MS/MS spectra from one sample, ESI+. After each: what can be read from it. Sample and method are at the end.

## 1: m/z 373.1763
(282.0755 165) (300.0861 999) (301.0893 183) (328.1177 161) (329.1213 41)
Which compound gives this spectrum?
Losses from the precursor: C2H7N to 328.1177. Formula candidates: C20H25N2O5+ (score 0.36, explains 55%). Retention time: 180 s.

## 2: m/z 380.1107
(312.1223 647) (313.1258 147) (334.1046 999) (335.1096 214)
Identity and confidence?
Likely formula C19H19NO6 ([M+Na]+, ion C19H19NNaO6+). Another ion of the same compound would help confirm this. Confidence 0.82. Retention time: 180 s.
Peaks:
- 334.1046 = C18H17NNaO4+ (loss of CH2O2)

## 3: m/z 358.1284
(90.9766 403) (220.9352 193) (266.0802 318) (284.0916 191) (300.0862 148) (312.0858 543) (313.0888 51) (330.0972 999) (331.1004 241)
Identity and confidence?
Likely formula C19H19NO6 ([M+H]+, ion C19H20NO6+). Confidence 0.85. Retention time: 180 s.
Structure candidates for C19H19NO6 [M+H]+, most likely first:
- CCOC(=O)c1cn2c(cc1=O)-c1cc3c(cc1CC2)OCC(O)CO3 0.10
- other 0.90
Peaks:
- 266.0802 = C16H12NO3+ (loss of C3H8O3)
- 284.0916 = C16H14NO4+ (loss of C3H6O2)
- 300.0862 = C16H14NO5+ (loss of C3H6O)
- 312.0858 = C17H14NO5+ (loss of C2H6O)
- 330.0972 = C17H16NO6+ (loss of C2H4)

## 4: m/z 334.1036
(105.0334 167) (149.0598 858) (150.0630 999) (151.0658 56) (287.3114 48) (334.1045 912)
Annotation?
Likely formula C18H17NO4 ([M+Na]+, ion C18H17NNaO4+). Another ion of the same compound would help confirm this. Confidence 0.81. Retention time: 180 s.
Peaks:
- 105.0334 = C7H5O+
- 149.0598 = C9H9O2+ (loss of C9H8NNaO2)
- 334.1045 = C18H17NNaO4+ (precursor)

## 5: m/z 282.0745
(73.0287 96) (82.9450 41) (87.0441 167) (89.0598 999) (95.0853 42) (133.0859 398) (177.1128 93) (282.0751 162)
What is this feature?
Low-mass fragments fit 89.0598 C4H9O2+, 87.0441 C4H7O2+, 73.0287 C3H5O2+. Possible markers: 89.0598 (polyethylene glycol unit). Formula candidates: C9H17NO7P+ (score 0.26, explains 70%). Retention time: 181 s.

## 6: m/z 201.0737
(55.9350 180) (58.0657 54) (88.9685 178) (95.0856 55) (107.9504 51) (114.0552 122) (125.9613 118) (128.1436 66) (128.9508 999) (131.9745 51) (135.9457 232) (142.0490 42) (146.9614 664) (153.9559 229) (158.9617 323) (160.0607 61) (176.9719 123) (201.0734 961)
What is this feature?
Likely inorganic or metal-containing ion. Confidence 0.80. Retention time: 188 s.

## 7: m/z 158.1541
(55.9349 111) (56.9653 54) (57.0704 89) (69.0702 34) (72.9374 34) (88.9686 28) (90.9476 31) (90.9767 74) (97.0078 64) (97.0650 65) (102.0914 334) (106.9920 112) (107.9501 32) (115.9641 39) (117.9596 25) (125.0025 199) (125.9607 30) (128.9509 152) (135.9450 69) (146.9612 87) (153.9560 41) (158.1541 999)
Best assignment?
Likely formula C9H19NO ([M+H]+, ion C9H20NO+). Retention time: 190 s.

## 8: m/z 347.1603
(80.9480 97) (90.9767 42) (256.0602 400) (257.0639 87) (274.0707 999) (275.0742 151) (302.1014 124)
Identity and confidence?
Losses from the precursor: C2H7N to 302.1014. Formula candidates: C18H23N2O5+ (score 0.20, explains 42%). Retention time: 192 s.

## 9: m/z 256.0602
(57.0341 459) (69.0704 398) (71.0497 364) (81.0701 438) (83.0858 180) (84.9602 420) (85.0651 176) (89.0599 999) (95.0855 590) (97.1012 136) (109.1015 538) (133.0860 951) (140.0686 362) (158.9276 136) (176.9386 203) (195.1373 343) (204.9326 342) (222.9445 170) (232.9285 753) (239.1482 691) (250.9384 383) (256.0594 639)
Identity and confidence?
Low-mass fragments fit 89.0599 C4H9O2+, 85.0651 C5H9O+, 81.0701 C6H9+, 71.0497 C4H7O+, 69.0704 C5H9+, 57.0341 C3H5O+. Possible markers: 89.0599 (polyethylene glycol unit). Retention time: 193 s.

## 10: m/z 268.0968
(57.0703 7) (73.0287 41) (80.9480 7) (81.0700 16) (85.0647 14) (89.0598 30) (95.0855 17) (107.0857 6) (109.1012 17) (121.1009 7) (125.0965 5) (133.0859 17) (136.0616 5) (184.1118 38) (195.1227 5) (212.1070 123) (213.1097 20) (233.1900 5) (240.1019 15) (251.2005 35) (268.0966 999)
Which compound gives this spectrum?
Tentative composition C16H14NO3+. A better scan would help confirm this. Confidence 0.85. Retention time: 199 s.
Structure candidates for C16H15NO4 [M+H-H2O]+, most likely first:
- Coumarin 343, O=C(O)c1cc2cc3c4c(c2oc1=O)CCCN4CCC3 0.30
- other 0.70
Peaks:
- 73.0287 = C3H5O2+ (loss of C13H9NO)
- 81.0700 = C6H9+ (loss of C10H5NO3)
- 184.1118 = C13H14N+ (loss of C3O3)
- 212.1070 = C14H14NO+ (loss of C2O2)
- 240.1019 = C15H14NO2+ (loss of CO)
- 268.0966 = C16H14NO3+ (precursor)

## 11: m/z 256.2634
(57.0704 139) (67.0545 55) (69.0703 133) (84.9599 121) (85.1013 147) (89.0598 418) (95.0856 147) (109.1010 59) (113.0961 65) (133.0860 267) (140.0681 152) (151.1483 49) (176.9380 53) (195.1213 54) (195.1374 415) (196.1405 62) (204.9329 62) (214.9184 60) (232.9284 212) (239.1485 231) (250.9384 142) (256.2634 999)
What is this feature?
Tentative composition C16H34NO+. A better scan would help confirm this. Some main peaks are unassigned, so the spectrum may be mixed. Retention time: 199 s.

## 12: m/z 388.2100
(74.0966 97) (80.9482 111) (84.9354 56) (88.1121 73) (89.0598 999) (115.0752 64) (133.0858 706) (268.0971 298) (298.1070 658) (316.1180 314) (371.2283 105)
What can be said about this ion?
Low-mass fragments fit 89.0598 C4H9O2+, 88.1121 C5H14N+, 74.0966 C4H12N+. Possible markers: 89.0598 (polyethylene glycol unit). Retention time: 200 s.

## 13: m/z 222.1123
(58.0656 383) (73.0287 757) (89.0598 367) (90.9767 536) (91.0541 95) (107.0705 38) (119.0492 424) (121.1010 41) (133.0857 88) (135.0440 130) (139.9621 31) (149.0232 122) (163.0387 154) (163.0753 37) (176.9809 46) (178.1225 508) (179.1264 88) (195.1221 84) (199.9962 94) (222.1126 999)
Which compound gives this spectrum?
Tentative composition C12H16NO3+. Confidence 0.61. Retention time: 200 s.
Peaks:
- 58.0656 = C3H8N+ (loss of C9H8O3)
- 73.0287 = C3H5O2+ (loss of C9H11NO)
- 91.0541 = C7H7+ (loss of C5H9NO3)
- 107.0705 = C4H11O3+ (loss of C8H5N)
- 119.0492 = C8H7O+ (loss of C4H9NO2)
- 121.1010 = C9H13+ (loss of C3H3NO3)
- 135.0440 = C8H7O2+ (loss of C4H9NO)
- 149.0232 = C8H5O3+ (loss of C4H11N)
- 163.0387 = C9H7O3+ (loss of C3H9N)
- 163.0753 = C10H11O2+ (loss of C2H5NO)
- 178.1225 = C11H16NO+ (loss of CO2)
- 222.1126 = C12H16NO3+ (precursor)

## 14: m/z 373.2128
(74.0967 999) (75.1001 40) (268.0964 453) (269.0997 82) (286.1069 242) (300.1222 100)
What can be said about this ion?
Low-mass fragments fit 74.0967 C4H12N+. Formula candidates: C21H29N2O4+ (score 0.25, explains 58%). Retention time: 201 s.

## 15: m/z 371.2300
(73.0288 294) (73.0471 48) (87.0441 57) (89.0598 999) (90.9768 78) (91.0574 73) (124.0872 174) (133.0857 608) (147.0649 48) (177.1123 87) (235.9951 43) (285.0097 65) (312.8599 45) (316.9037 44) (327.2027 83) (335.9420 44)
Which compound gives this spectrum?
[M+H]+ of C16H34O9; best candidate, uncertain: Octaethylene glycol, OCCOCCOCCOCCOCCOCCOCCOCCO. Confidence 0.64. Retention time: 203 s.
Structure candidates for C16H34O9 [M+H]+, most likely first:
- Octaethylene glycol, OCCOCCOCCOCCOCCOCCOCCOCCO 0.64
- other 0.36
Peaks:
- 73.0288 = C3H5O2+
- 87.0441 = C4H7O2+
- 89.0598 = C4H9O2+
- 133.0857 = C6H13O3+
- 147.0649 = C6H11O4+
- 177.1123 = C8H17O4+ (loss of C8H18O5)
- 327.2027 = C14H31O8+ (loss of C2H4O)

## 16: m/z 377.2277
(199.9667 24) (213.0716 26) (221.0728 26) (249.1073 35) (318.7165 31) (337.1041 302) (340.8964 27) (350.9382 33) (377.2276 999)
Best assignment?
Tentative composition C20H34NaO5+. A better scan would help confirm this. Retention time: 203 s.

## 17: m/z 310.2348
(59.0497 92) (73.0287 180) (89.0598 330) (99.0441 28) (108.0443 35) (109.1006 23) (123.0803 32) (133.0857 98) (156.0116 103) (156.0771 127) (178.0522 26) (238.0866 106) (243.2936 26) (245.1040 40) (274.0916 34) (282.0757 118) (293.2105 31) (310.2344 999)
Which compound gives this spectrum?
Likely formula C16H33NO3 ([M+Na]+, ion C16H33NNaO3+). Another ion of the same compound would help confirm this. Confidence 0.85. Retention time: 205 s.
Peaks:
- 59.0497 = C3H7O+
- 73.0287 = C3H5O2+
- 99.0441 = C5H7O2+
- 109.1006 = C8H13+
- 123.0803 = C8H11O+ (loss of C8H22NNaO2)
- 293.2105 = C16H30NaO3+ (loss of NH3)
- 310.2344 = C16H33NNaO3+ (precursor)

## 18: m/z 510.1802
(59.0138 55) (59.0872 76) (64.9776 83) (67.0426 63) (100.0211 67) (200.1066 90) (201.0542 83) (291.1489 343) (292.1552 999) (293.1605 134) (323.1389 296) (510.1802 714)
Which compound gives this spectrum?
Low-mass fragments fit 59.0138 C2H3O2+. Formula candidates: C24H32NO9S+ (score 0.09, explains 87%). Retention time: 205 s.

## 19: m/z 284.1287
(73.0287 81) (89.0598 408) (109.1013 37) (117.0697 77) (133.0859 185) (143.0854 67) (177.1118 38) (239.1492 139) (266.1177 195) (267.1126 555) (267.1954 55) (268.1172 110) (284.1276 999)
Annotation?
Losses from the precursor: H2O to 266.1177. Low-mass fragments fit 143.0854 C11H11+, 117.0697 C9H9+, 109.1013 C8H13+, 89.0598 C4H9O2+, 73.0287 C3H5O2+. Possible markers: 89.0598 (polyethylene glycol unit). Retention time: 207 s.

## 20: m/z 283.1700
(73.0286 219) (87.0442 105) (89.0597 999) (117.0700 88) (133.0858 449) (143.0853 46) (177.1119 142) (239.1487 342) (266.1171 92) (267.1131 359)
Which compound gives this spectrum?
Low-mass fragments fit 117.0700 C9H9+, 89.0597 C4H9O2+, 87.0442 C4H7O2+, 73.0286 C3H5O2+. Possible markers: 89.0597 (polyethylene glycol unit). Retention time: 208 s.

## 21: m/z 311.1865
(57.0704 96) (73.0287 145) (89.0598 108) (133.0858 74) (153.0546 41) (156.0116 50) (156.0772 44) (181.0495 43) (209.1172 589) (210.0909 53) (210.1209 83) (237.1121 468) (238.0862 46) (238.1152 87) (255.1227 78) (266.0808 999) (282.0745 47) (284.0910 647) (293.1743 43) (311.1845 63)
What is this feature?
Tentative composition C17H27O5+. A better scan would help confirm this. Some main peaks are unassigned, so the spectrum may be mixed. Retention time: 210 s.

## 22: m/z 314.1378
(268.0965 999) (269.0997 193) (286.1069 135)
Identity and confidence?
[M+H]+ of C18H19NO4, probably Coumarin 314, CCOC(=O)c1cc2cc3c4c(c2oc1=O)CCCN4CCC3. Class: Coumarins and derivatives. Confidence 0.88. Retention time: 215 s.
Structure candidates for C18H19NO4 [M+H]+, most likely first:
- Coumarin 314, CCOC(=O)c1cc2cc3c4c(c2oc1=O)CCCN4CCC3 0.88
- other 0.12
Peaks:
- 268.0965 = C16H14NO3+ (loss of C2H6O)
- 286.1069 = C16H16NO4+ (loss of C2H4)

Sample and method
Organism: Homo sapiens
MS platform: Q Exactive
Study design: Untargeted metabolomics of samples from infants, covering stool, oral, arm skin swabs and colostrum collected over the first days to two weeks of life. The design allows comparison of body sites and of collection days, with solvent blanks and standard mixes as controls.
Extract: ethanol-water (9:1)
Method: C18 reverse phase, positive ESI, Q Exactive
Run type: standard
